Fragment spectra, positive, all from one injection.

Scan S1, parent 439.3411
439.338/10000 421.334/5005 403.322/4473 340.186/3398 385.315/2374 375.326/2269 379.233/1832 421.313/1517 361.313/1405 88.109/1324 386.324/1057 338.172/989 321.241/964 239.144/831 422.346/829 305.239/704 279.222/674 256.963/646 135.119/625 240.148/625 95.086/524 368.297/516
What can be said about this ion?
Precursor loses CH2O2 + H2O to 375.326. Fragments with one fitting formula: 95.086 C7H11+. Formula: undetermined. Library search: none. Retention time: 54 s.

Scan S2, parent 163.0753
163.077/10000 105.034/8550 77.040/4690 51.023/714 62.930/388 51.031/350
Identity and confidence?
Best ion formula, uncertain: C10H11O2+. This spectrum alone may not be enough to confirm it. Retention time: 55 s.
Peak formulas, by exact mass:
  51.023: C4H3+
  105.034: C7H5O+ (C3H6O lost)
  163.077: precursor
Structure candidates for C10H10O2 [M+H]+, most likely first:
  Allyl benzoate, C=CCOC(=O)c1ccccc1 0.23
  Benzoylacetone, CC(=O)CC(=O)c1ccccc1 0.05
  cyclopropyl benzoate, O=C(OC1CC1)c1ccccc1 0.03
  something else 0.69

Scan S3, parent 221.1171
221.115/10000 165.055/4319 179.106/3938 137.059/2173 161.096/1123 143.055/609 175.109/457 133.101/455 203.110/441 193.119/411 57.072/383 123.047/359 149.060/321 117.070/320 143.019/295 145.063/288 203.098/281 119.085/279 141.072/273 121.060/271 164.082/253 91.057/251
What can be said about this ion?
Precursor loses C2H2O to 179.106, C4H8 to 165.055, C2H4O2 to 161.096. Fragments with one fitting formula: 133.101 C10H13+, 119.085 C9H11+, 117.070 C9H9+. Formula: undetermined. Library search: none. Retention time: 55 s.

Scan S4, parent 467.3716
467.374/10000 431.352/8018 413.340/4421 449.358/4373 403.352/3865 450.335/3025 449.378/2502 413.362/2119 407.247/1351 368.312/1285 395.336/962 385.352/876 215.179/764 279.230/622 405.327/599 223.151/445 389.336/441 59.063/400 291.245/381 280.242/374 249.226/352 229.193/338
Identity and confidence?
Best ion formula, uncertain: C28H51O5+. Retention time: 54 s.

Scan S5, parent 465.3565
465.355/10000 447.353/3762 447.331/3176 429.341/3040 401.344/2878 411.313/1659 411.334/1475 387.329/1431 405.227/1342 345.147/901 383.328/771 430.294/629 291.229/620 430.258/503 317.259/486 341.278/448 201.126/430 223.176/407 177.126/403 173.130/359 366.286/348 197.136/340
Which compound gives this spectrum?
Best ion formula, uncertain: C28H49O5+. Retention time: 51 s.

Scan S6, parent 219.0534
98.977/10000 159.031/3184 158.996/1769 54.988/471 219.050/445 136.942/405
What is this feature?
Likely metal adduct ion. Retention time: 55 s.

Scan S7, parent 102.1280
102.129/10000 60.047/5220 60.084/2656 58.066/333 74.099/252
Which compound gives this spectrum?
Best ion formula, uncertain: C6H16N+. Retention time: 52 s.

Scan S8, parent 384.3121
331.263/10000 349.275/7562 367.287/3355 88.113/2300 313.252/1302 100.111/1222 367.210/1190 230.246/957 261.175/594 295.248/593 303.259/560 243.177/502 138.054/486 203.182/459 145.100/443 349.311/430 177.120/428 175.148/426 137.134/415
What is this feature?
Precursor loses NH3 to 367.287, H2O + NH3 to 349.275. Fragments with one fitting formula: 100.111 C6H14N+, 88.113 C5H14N+. Formula: undetermined. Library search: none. Retention time: 51 s.

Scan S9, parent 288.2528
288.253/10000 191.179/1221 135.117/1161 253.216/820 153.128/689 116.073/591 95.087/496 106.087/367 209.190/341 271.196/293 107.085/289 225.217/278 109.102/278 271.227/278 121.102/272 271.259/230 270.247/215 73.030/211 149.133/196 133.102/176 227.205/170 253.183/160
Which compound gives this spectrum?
Precursor loses NH3 to 271.227, H2O + NH3 to 253.216. Fragments with one fitting formula: 106.087 C4H12NO2+. Formula: undetermined. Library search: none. Retention time: 50 s.

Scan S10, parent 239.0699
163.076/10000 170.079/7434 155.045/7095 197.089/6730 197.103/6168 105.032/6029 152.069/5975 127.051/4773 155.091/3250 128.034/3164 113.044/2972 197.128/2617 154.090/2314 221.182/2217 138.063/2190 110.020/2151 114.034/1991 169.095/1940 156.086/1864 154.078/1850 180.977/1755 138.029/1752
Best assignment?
Best ion formula, uncertain: C15H11O3+. This spectrum alone may not be enough to confirm it. Retention time: 60 s.

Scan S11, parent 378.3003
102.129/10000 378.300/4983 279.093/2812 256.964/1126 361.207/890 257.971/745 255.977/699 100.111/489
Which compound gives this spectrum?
Fragments with one fitting formula: 102.129 C6H16N+. Candidate ion formulas, none certain: C23H40NO3+ (35% of fragment height). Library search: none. Retention time: 56 s.

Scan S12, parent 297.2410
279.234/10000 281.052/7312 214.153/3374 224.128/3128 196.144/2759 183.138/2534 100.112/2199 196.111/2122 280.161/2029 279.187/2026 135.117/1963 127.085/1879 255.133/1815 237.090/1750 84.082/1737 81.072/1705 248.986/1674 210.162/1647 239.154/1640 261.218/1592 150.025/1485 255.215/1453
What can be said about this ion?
Fragments with one fitting formula: 135.117 C10H15+. Formula: undetermined. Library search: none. Retention time: 53 s.

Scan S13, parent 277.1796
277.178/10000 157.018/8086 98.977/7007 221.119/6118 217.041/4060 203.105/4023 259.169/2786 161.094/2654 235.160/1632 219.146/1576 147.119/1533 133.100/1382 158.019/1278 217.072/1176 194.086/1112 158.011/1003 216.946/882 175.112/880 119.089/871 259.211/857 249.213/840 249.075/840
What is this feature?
Precursor loses H2O to 259.169. Fragments with one fitting formula: 133.100 C10H13+. Formula: undetermined. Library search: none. Retention time: 52 s.

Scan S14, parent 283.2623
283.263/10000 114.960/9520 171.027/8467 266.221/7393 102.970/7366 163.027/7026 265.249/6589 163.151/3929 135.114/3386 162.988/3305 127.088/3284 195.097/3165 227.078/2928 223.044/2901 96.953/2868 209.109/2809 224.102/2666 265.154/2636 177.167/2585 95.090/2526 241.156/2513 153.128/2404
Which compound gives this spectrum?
Best ion formula, uncertain: C18H35O2+. This spectrum alone may not be enough to confirm it. Much of the strong signal is not assigned to this ion. Retention time: 58 s.

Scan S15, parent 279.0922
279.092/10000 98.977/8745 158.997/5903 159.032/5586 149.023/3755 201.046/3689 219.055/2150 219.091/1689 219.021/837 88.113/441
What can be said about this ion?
Ion formula C18H16OP+; adduct and structure open. Much of the strong signal is not assigned to this ion. Retention time: 58 s.

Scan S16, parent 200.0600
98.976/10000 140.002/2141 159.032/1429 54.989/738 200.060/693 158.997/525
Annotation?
Reads as calcium adduct ion (CaC7H14NO3+). Retention time: 55 s.

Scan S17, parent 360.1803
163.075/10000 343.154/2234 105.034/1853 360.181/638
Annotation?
Tentatively Di(propylene glycol) dibenzoate, CC(COCC(C)OC(=O)c1ccccc1)OC(=O)c1ccccc1 or a related isomer (C20H22O5, [M+NH4]+). Retention time: 59 s.
Peak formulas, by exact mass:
  105.034: C7H5O+
  163.075: C10H11O2+
  343.154: C20H23O5+ (NH3 lost)
  360.181: precursor
Structure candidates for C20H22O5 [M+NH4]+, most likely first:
  Di(propylene glycol) dibenzoate, CC(COCC(C)OC(=O)c1ccccc1)OC(=O)c1ccccc1 0.40
  3-(3-benzoyloxypropoxy)propyl benzoate, O=C(OCCCOCCCOC(=O)c1ccccc1)c1ccccc1 0.08
  2-(2-benzoyloxypropoxy)propyl benzoate, CC(COC(=O)c1ccccc1)OCC(C)OC(=O)c1ccccc1 0.04
  2-(1-benzoyloxypropan-2-yloxy)propyl benzoate, CC(COC(=O)c1ccccc1)OC(C)COC(=O)c1ccccc1 0.03
  something else 0.45

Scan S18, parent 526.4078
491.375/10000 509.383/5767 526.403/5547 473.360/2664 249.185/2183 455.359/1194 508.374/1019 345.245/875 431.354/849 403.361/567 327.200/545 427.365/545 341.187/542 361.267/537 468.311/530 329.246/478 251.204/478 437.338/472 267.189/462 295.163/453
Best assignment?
Precursor loses NH3 to 509.383. Candidate ion formulas, none certain: C30H56NO6+ (51% of fragment height). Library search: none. Retention time: 54 s.

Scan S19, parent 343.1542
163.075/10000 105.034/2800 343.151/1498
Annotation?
[M+H]+ of C20H22O5; best candidate, uncertain: Di(propylene glycol) dibenzoate, CC(COCC(C)OC(=O)c1ccccc1)OC(=O)c1ccccc1. Likely class: Benzene and substituted derivatives. Retention time: 56 s.
Peak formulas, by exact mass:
  105.034: C7H5O+
  163.075: C10H11O2+
  343.151: precursor
Structure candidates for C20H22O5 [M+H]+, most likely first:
  Di(propylene glycol) dibenzoate, CC(COCC(C)OC(=O)c1ccccc1)OC(=O)c1ccccc1 0.68
  2-(2-benzoyloxypropoxy)propyl benzoate, CC(COC(=O)c1ccccc1)OCC(C)OC(=O)c1ccccc1 0.09
  3-(3-benzoyloxypropoxy)propyl benzoate, O=C(OCCCOCCCOC(=O)c1ccccc1)c1ccccc1 0.08
  2-(1-benzoyloxypropan-2-yloxy)propyl benzoate, CC(COC(=O)c1ccccc1)OC(C)COC(=O)c1ccccc1 0.08
  something else 0.07

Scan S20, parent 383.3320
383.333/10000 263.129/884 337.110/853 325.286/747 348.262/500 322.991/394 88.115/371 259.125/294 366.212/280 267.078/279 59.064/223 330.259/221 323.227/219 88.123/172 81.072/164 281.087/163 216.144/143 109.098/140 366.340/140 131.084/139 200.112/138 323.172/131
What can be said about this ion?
Best ion formula, uncertain: C27H43O+. This spectrum alone may not be enough to confirm it. Retention time: 51 s.

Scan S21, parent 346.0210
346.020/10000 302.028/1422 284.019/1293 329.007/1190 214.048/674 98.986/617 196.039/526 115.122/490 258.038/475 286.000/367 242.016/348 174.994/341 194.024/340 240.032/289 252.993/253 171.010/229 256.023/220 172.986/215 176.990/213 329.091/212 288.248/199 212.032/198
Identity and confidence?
Precursor loses C2H4O2 to 286.000. Formula: undetermined. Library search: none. Retention time: 51 s.

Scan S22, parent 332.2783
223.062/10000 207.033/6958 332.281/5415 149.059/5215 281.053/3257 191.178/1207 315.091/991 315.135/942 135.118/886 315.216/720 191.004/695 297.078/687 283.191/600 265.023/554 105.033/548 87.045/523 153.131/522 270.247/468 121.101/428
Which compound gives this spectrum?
Likely siloxane background ion. This scan alone may not settle the call. Retention time: 53 s.

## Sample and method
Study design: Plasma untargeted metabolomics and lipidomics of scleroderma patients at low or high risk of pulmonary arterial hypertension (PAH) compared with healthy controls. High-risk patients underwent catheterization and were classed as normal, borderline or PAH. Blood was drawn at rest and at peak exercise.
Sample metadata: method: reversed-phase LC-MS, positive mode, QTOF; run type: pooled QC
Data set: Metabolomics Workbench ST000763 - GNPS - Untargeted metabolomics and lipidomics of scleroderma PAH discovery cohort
